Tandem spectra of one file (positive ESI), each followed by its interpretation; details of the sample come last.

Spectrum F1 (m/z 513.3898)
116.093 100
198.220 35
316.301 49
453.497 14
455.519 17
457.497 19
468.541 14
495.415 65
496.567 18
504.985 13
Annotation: Tentative composition C28H53N2O6+. A better scan would help confirm this. (p = 0.65). RT = 15.8 min.
Structure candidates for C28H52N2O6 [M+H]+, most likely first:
- CCCON1C(C)(C)CC(OC(=O)CCC(=O)OC2CC(C)(C)N(OCCC)C(C)(C)C2)CC1(C)C 0.07
- CC(C)ON1C(C)(C)CC(OC(=O)CCC(=O)OC2CC(C)(C)N(OC(C)C)C(C)(C)C2)CC1(C)C 0.06
- COCCN1C(C)(C)CC(OC(=O)CCC(=O)OC2CC(C)(C)N(CCOC)C(C)(C)C2)CC1(C)C (in silico) 0.04
- not listed 0.83
Annotated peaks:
- 316.301 = C22H38N+
- 198.220 = C13H28N+

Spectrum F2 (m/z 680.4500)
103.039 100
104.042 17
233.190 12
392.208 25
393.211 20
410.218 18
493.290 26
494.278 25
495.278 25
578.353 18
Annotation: Tentative composition C34H64NO12+. The selected precursor is its M+2 isotope peak. (p = 0.50). RT = 15.8 min

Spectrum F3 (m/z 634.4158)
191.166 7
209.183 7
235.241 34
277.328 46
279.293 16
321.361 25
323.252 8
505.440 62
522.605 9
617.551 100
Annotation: Composition C32H60NO11+; not identified further. A better scan would help confirm this. Some main peaks are unassigned, so the spectrum may be mixed. RT = 16.0 min

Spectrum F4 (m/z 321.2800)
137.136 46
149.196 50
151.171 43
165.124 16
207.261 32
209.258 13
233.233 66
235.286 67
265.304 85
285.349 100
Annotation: Tentative composition C21H37O2+. A better scan would help confirm this. Some main peaks are unassigned, so the spectrum may be mixed. RT = 16.0 min

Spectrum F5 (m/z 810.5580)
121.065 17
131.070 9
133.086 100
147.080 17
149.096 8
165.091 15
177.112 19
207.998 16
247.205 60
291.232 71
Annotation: Tentatively CCCCCCCCCc1ccc(OCCOCCOCCOCCOCCOCCOCCOCCOCCOCCOCCOCCOCCO)cc1 or a related isomer (C41H76O14, [M+NH4]+). Likely class: Phenol ethers. (p = 0.53). RT = 16.0 min.
Structure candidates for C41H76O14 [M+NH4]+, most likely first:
- CCCCCCCCCc1ccc(OCCOCCOCCOCCOCCOCCOCCOCCOCCOCCOCCOCCOCCO)cc1 0.38
- CCC(C)CCC(CC)c1ccc(OCCOCCOCCOCCOCCOCCOCCOCCOCCOCCOCCOCCOCCO)cc1 0.06
- CCCCCCC(C)(C)c1ccc(OCCOCCOCCOCCOCCOCCOCCOCCOCCOCCOCCOCCOCCO)cc1 0.05
- CCCCCC(C)(CC)c1ccc(OCCOCCOCCOCCOCCOCCOCCOCCOCCOCCOCCOCCOCCO)cc1 0.04
- not listed 0.47
Annotated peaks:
- 291.232 = C19H31O2+
- 247.205 = C17H27O+
- 177.112 = C8H17O4+
- 165.091 = C10H13O2+
- 149.096 = C10H13O+
- 147.080 = C10H11O+
- 133.086 = C6H13O3+
- 131.070 = C6H11O3+
- 121.065 = C8H9O+

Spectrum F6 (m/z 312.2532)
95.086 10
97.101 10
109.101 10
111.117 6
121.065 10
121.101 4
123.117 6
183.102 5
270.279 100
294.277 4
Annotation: Tentative composition C18H34NO3+. A better scan would help confirm this. RT = 16.0 min

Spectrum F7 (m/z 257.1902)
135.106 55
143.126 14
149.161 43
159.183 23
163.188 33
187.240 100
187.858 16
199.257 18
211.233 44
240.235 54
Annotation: Tentative composition C18H25O+. A better scan would help confirm this. Some main peaks are unassigned, so the spectrum may be mixed. RT = 16.0 min

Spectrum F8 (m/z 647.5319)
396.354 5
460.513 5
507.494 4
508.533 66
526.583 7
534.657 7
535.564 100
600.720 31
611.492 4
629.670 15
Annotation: Likely inorganic or metal-containing ion. (p = 0.80). RT = 16.1 min

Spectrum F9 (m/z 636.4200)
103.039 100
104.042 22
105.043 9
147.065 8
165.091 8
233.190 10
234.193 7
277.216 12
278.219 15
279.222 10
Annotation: Tentative composition C32H60NO11+. The selected precursor is its M+2 isotope peak. (p = 0.59). RT = 16.1 min

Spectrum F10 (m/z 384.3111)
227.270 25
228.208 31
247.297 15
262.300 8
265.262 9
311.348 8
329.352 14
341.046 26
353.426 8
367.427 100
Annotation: Tentative composition C22H42NO4+. A better scan would help confirm this. Some main peaks are unassigned, so the spectrum may be mixed. RT = 16.1 min

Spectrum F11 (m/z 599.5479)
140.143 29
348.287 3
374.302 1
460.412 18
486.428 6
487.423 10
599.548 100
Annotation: Likely formula C35H66N8 ([M+H]+, ion C35H67N8+). (p = 0.88). RT = 16.1 min.
Structure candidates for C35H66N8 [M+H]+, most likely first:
- CC(C)(C)CC(C)(C)Nc1nc2nc(n1)N(C1CC(C)(C)NC(C)(C)C1)CCCCCCN2C1CC(C)(C)NC(C)(C)C1 0.25
- Cc1nc(NC2CCCCC2)nc(N(CCCCCCN(C)C2CC(C)(C)NC(C)(C)C2)C2CC(C)(C)NC(C)(C)C2)n1 0.06
- not listed 0.69
Annotated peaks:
- 599.548 = precursor
- 487.423 = C27H51N8+
- 486.428 = C28H52N7+
- 460.412 = C26H50N7+
- 374.302 = C20H36N7+
- 348.287 = C18H34N7+
- 140.143 = C9H18N+

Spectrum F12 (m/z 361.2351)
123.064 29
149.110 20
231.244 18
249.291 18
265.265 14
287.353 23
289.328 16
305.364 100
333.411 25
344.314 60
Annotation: Composition C20H34NaO4+; not identified further. Another ion of the same compound would help confirm this. RT = 16.1 min

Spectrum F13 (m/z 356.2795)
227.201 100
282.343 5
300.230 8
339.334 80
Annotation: Tentative composition C20H38NO4+. (p = 0.70). RT = 16.2 min.
Annotated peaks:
- 227.201 = C14H27O2+

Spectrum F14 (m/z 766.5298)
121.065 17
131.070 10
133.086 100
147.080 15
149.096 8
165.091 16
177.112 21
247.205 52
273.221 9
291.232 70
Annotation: Tentatively CCCCCCCCCc1ccc(OCCOCCOCCOCCOCCOCCOCCOCCOCCOCCOCCOCCO)cc1 or a related isomer (C39H72O13, [M+NH4]+). (p = 0.53). RT = 16.2 min.
Structure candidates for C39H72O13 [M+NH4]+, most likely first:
- CCCCCCCCCc1ccc(OCCOCCOCCOCCOCCOCCOCCOCCOCCOCCOCCOCCO)cc1 0.36
- CCC(C)CCC(CC)c1ccc(OCCOCCOCCOCCOCCOCCOCCOCCOCCOCCOCCOCCO)cc1 0.04
- CCCCCCC(C)(C)c1ccc(OCCOCCOCCOCCOCCOCCOCCOCCOCCOCCOCCOCCO)cc1 0.03
- not listed 0.57
Annotated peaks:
- 291.232 = C19H31O2+
- 273.221 = C19H29O+
- 247.205 = C17H27O+
- 177.112 = C8H17O4+
- 165.091 = C10H13O2+
- 149.096 = C10H13O+
- 147.080 = C10H11O+
- 133.086 = C6H13O3+
- 131.070 = C6H11O3+
- 121.065 = C8H9O+

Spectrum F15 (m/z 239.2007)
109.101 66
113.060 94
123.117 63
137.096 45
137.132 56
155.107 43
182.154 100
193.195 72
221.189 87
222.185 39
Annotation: Neutral losses: CH2O2 to 193.195. By mass alone: 137.132 C10H17+, 123.117 C9H15+, 109.101 C8H13+. No confident formula. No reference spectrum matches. RT = 16.2 min

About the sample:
Organism or sample type: Homo sapiens
MS platform: LTQ Orbitrap Velos
Study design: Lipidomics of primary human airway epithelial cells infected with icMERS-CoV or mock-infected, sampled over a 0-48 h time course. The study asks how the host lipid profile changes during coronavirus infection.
Run details: treatment: icMERS-CoV infection; method: lipidomics LC-MS/MS positive mode, HSS T3 column, LTQ Orbitrap Velos; material: primary human airway epithelial cells; time: 48 h
Title: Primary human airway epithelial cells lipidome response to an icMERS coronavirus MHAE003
